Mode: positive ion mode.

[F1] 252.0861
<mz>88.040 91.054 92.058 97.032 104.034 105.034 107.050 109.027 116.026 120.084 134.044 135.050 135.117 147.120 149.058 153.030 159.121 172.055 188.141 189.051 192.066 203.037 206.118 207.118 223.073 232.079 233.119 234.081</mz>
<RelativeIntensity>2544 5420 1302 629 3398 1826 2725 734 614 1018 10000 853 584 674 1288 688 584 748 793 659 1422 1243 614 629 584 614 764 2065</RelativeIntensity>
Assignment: Mass differences fit C2H4O2 to 192.066. Likely formula C12H13NO5 ([M+H]+, ion C12H14NO5+). A better scan would help confirm this. RT = 1.7 min.
Structure candidates for C12H13NO5 [M+H]+, most likely first: n-carboxyacetyl-d-phenylalanine, O=C(O)CC(=O)NC(Cc1ccccc1)C(=O)O: 0.31; none of these: 0.69

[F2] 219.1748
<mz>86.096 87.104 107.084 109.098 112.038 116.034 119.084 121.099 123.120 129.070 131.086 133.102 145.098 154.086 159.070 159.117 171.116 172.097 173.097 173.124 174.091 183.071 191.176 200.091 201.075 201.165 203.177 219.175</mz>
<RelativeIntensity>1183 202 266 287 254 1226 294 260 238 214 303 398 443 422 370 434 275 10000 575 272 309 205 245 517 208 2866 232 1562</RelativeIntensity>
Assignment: Mass differences fit H2O to 201.165. RT = 1.7 min

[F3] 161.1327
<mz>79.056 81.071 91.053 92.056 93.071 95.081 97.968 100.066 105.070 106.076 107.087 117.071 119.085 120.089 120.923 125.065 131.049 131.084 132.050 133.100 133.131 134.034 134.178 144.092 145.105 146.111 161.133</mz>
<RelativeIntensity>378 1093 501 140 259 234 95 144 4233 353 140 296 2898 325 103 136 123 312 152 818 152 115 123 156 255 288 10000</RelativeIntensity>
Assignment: Mass differences fit C3H6 to 119.085, C4H8 to 105.070. The ion is C12H17+. A better scan would help confirm this. RT = 1.7 min

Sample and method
Organism: Citrus sinensis
Mass spectrometer: maXis 4G
Preparation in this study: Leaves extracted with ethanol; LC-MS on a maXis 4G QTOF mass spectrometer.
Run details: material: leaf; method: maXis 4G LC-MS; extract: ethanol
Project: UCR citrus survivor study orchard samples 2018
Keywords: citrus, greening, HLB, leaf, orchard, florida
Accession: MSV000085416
